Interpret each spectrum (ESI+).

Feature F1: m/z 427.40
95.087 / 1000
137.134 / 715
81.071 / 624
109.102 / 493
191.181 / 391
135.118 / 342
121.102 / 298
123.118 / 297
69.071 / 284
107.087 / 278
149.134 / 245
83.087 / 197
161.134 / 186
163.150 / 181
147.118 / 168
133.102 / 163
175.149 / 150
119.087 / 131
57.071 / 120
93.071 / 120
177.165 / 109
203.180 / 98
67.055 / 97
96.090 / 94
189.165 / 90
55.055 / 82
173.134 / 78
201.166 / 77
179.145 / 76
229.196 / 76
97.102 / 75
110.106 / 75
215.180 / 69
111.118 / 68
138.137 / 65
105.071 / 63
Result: By mass alone: 173.134 C13H17+, 163.150 C12H19+, 161.134 C12H17+, 149.134 C11H17+, 137.134 C10H17+, 119.087 C9H11+, 111.118 C8H15+, 109.102 C8H13+, 107.087 C8H11+, 105.071 C8H9+, 97.102 C7H13+, 95.087 C7H11+, 93.071 C7H9+, 83.087 C6H11+, 81.071 C6H9+, 69.071 C5H9+, 67.055 C5H7+, 55.055 C4H7+. Formula: undetermined. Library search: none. Retention 7.6 min.

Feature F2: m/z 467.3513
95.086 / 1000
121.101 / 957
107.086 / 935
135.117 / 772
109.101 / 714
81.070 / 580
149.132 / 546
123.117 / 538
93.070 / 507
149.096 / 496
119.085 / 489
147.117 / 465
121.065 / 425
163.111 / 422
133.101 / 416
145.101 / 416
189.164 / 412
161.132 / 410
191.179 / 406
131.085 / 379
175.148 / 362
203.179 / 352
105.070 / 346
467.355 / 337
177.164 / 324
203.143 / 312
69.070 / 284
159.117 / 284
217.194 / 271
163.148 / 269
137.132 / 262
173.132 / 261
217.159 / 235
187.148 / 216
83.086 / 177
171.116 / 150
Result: By mass alone: 163.148 C12H19+, 161.132 C12H17+, 149.132 C11H17+, 137.132 C10H17+, 131.085 C10H11+, 119.085 C9H11+, 109.101 C8H13+, 107.086 C8H11+, 105.070 C8H9+, 95.086 C7H11+, 93.070 C7H9+, 83.086 C6H11+, 81.070 C6H9+, 69.070 C5H9+. Formula: undetermined. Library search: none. Retention 8.0 min.

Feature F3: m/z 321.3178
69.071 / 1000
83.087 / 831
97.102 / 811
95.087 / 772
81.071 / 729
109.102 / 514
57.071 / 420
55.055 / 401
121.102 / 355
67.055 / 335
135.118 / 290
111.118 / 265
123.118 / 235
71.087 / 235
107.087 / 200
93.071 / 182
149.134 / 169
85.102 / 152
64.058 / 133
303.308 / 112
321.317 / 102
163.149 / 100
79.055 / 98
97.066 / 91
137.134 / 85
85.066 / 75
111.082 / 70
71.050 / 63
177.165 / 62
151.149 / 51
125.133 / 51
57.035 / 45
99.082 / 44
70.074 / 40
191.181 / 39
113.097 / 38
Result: By mass alone: 163.149 C12H19+, 151.149 C11H19+, 149.134 C11H17+, 125.133 C9H17+, 111.118 C8H15+, 109.102 C8H13+, 107.087 C8H11+, 97.102 C7H13+, 97.066 C6H9O+, 95.087 C7H11+, 93.071 C7H9+, 85.102 C6H13+, 85.066 C5H9O+, 83.087 C6H11+, 81.071 C6H9+, 79.055 C6H7+. Formula: undetermined. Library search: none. Retention 7.6 min.

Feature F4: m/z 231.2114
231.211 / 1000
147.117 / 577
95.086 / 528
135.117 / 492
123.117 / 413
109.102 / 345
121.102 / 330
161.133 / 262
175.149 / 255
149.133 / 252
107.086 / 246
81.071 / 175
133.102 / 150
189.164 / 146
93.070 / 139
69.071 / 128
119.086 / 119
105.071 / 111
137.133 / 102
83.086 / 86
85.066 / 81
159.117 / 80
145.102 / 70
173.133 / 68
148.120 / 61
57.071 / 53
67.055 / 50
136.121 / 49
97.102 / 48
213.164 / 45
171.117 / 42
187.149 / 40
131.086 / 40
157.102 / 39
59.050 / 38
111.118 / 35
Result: By mass alone: 173.133 C13H17+, 161.133 C12H17+, 149.133 C11H17+, 137.133 C10H17+, 131.086 C10H11+, 119.086 C9H11+, 111.118 C8H15+, 109.102 C8H13+, 107.086 C8H11+, 105.071 C8H9+, 97.102 C7H13+, 95.086 C7H11+, 93.070 C7H9+, 83.086 C6H11+, 81.071 C6H9+, 69.071 C5H9+, 67.055 C5H7+, 57.071 C4H9+. Formula: undetermined. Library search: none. Retention 8.0 min.

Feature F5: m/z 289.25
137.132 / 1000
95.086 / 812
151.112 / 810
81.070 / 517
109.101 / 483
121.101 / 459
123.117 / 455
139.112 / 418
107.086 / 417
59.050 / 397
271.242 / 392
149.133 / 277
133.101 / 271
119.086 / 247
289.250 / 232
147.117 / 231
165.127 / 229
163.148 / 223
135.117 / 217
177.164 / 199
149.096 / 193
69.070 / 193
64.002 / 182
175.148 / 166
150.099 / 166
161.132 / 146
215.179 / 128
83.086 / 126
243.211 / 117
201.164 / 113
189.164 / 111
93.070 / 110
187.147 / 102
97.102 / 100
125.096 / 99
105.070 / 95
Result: By mass alone: 137.132 C10H17+, 109.101 C8H13+, 97.102 C7H13+, 95.086 C7H11+, 83.086 C6H11+, 81.070 C6H9+, 69.070 C5H9+, 59.050 C3H7O+. Formula: undetermined. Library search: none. Retention 7.7 min.

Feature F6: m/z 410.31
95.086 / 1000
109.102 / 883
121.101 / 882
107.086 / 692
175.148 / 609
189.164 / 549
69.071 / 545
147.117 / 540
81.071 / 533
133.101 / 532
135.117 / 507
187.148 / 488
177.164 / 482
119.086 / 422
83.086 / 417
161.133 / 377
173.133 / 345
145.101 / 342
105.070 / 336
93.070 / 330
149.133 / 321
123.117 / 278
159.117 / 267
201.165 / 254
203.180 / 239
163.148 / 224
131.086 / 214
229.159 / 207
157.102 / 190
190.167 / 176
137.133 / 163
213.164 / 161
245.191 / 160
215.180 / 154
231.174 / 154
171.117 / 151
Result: By mass alone: 173.133 C13H17+, 171.117 C13H15+, 163.148 C12H19+, 161.133 C12H17+, 157.102 C12H13+, 149.133 C11H17+, 137.133 C10H17+, 131.086 C10H11+, 119.086 C9H11+, 109.102 C8H13+, 107.086 C8H11+, 105.070 C8H9+, 95.086 C7H11+, 93.070 C7H9+, 83.086 C6H11+, 81.071 C6H9+, 69.071 C5H9+. Formula: undetermined. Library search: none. Retention 7.5 min.

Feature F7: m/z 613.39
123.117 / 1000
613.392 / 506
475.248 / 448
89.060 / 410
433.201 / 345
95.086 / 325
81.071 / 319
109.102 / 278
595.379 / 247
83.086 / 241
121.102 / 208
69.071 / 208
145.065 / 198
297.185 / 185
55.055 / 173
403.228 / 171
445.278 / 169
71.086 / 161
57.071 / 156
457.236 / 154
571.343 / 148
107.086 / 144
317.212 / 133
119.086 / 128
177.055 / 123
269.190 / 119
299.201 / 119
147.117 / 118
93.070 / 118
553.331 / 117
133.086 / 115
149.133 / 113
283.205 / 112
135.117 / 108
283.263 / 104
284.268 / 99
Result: By mass alone: 149.133 C11H17+, 119.086 C9H11+, 109.102 C8H13+, 107.086 C8H11+, 95.086 C7H11+, 93.070 C7H9+, 89.060 C4H9O2+, 83.086 C6H11+, 81.071 C6H9+, 71.086 C5H11+, 69.071 C5H9+, 57.071 C4H9+, 55.055 C4H7+. Possible markers: 89.060 (polyethylene glycol unit). Formula: undetermined. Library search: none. Retention 7.9 min.

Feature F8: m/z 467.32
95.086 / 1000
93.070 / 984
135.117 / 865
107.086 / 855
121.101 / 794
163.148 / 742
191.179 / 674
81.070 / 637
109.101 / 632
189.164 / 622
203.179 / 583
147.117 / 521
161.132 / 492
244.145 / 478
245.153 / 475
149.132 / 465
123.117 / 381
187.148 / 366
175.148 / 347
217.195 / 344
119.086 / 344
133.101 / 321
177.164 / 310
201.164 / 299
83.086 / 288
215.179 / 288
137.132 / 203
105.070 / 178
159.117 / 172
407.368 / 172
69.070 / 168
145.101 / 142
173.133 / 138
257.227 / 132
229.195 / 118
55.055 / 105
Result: By mass alone: 173.133 C13H17+, 163.148 C12H19+, 161.132 C12H17+, 149.132 C11H17+, 137.132 C10H17+, 119.086 C9H11+, 109.101 C8H13+, 107.086 C8H11+, 105.070 C8H9+, 95.086 C7H11+, 93.070 C7H9+, 83.086 C6H11+, 81.070 C6H9+, 69.070 C5H9+, 55.055 C4H7+. Formula: undetermined. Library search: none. Retention 8.0 min.

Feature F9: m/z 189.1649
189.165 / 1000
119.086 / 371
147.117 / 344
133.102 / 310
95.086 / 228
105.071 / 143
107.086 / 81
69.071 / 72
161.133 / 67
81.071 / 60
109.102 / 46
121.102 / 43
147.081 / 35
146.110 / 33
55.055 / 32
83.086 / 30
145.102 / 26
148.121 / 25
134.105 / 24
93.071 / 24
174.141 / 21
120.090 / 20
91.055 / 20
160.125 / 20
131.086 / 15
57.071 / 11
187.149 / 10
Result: The ion at 95.086 would be the monomer if this is a proton-bound dimer. By mass alone: 161.133 C12H17+, 119.086 C9H11+, 109.102 C8H13+, 107.086 C8H11+, 105.071 C8H9+, 95.086 C7H11+, 93.071 C7H9+, 91.055 C7H7+, 83.086 C6H11+, 81.071 C6H9+, 69.071 C5H9+, 55.055 C4H7+. Formula: undetermined. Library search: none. Retention 7.6 min.

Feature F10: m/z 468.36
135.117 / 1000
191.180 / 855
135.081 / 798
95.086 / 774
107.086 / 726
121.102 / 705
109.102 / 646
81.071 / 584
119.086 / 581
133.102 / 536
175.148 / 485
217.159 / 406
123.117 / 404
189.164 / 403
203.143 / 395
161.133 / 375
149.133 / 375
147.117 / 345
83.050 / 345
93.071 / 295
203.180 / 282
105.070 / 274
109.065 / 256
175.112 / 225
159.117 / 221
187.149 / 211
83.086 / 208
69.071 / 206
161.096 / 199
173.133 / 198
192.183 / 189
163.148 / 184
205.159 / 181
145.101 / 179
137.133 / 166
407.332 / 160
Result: By mass alone: 173.133 C13H17+, 163.148 C12H19+, 161.133 C12H17+, 149.133 C11H17+, 137.133 C10H17+, 119.086 C9H11+, 109.102 C8H13+, 109.065 C7H9O+, 107.086 C8H11+, 105.070 C8H9+, 95.086 C7H11+, 93.071 C7H9+, 83.086 C6H11+, 83.050 C5H7O+, 81.071 C6H9+, 69.071 C5H9+. Formula: undetermined. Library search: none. Retention 7.6 min.

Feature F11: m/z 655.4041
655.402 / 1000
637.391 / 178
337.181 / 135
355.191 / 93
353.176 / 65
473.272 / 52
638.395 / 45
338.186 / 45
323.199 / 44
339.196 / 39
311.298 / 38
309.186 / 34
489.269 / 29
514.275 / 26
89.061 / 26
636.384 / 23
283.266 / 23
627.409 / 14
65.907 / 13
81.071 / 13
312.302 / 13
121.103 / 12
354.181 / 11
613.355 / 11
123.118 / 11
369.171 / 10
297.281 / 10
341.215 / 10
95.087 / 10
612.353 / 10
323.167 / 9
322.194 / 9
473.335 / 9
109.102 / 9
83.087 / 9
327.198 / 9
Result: Formula: undetermined. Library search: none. Retention 8.0 min.

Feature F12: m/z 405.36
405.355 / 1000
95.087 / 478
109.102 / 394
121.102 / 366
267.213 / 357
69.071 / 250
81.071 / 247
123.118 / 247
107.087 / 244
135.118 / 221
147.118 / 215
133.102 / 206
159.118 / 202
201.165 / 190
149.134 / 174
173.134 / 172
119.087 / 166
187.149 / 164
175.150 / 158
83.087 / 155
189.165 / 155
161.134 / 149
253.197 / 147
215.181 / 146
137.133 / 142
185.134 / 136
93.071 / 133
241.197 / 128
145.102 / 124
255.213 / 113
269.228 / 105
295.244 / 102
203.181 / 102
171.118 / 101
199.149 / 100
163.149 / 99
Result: By mass alone: 173.134 C13H17+, 171.118 C13H15+, 163.149 C12H19+, 161.134 C12H17+, 149.134 C11H17+, 137.133 C10H17+, 119.087 C9H11+, 109.102 C8H13+, 107.087 C8H11+, 95.087 C7H11+, 93.071 C7H9+, 83.087 C6H11+, 81.071 C6H9+, 69.071 C5H9+. Formula: undetermined. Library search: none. Retention 8.0 min.

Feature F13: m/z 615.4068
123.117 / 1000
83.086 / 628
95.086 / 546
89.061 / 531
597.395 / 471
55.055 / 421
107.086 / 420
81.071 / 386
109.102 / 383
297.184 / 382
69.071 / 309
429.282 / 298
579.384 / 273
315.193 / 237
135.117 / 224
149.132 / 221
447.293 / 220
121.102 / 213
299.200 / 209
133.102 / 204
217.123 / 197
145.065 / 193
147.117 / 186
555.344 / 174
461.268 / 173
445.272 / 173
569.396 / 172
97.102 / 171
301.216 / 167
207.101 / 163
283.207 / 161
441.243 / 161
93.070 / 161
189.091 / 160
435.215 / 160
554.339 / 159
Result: By mass alone: 149.132 C11H17+, 109.102 C8H13+, 107.086 C8H11+, 97.102 C7H13+, 95.086 C7H11+, 93.070 C7H9+, 89.061 C4H9O2+, 83.086 C6H11+, 81.071 C6H9+, 69.071 C5H9+, 55.055 C4H7+. Possible markers: 89.061 (polyethylene glycol unit). Formula: undetermined. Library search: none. Retention 7.9 min.

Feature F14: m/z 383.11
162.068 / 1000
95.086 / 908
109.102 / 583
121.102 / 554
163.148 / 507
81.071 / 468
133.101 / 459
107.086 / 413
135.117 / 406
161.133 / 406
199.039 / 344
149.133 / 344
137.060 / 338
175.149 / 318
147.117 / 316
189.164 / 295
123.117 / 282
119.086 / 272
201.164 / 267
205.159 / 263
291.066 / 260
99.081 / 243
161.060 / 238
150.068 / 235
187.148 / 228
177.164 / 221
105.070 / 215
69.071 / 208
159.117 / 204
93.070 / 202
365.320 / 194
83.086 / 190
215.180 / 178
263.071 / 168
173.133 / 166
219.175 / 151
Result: By mass alone: 173.133 C13H17+, 163.148 C12H19+, 161.133 C12H17+, 149.133 C11H17+, 119.086 C9H11+, 109.102 C8H13+, 107.086 C8H11+, 105.070 C8H9+, 99.081 C6H11O+, 95.086 C7H11+, 93.070 C7H9+, 83.086 C6H11+, 81.071 C6H9+, 69.071 C5H9+. Formula: undetermined. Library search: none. Retention 7.9 min.

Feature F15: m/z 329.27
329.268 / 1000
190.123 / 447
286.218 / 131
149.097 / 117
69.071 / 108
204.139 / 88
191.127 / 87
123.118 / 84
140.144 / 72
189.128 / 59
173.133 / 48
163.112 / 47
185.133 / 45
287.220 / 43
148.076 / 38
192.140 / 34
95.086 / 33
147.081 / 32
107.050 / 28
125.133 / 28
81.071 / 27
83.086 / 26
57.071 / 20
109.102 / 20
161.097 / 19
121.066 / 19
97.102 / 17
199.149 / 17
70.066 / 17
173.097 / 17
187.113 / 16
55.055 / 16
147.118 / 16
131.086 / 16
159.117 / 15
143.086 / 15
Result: By mass alone: 140.144 C9H18N+, 125.133 C9H17+, 107.050 C7H7O+, 95.086 C7H11+, 83.086 C6H11+, 81.071 C6H9+, 69.071 C5H9+. Formula: undetermined. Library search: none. Retention 7.5 min.

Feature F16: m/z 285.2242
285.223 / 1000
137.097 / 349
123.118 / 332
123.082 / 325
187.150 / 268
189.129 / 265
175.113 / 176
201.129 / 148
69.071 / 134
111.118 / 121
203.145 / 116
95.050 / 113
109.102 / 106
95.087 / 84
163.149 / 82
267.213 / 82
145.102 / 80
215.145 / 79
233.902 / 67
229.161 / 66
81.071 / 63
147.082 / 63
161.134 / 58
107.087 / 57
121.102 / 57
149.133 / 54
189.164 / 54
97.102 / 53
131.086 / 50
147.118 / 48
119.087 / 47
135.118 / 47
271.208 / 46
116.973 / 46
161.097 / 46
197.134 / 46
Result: By mass alone: 163.149 C12H19+, 161.134 C12H17+, 137.097 C9H13O+, 123.082 C8H11O+, 119.087 C9H11+, 111.118 C8H15+, 109.102 C8H13+, 107.087 C8H11+, 97.102 C7H13+, 95.087 C7H11+, 95.050 C6H7O+, 81.071 C6H9+, 69.071 C5H9+. Formula: undetermined. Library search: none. Retention 7.6 min.

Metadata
Organism: Euphorbiaceae
Instrument: Q-Exactive Plus
Preparation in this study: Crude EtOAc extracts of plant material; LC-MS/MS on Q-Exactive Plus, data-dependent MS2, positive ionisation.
This injection: method: Q-Exactive Plus, ddMS2, positive mode; setting: New Caledonia; extract: ethyl acetate; material: plant crude extract
Dataset: New Caledonian Euphorbiaceae part2
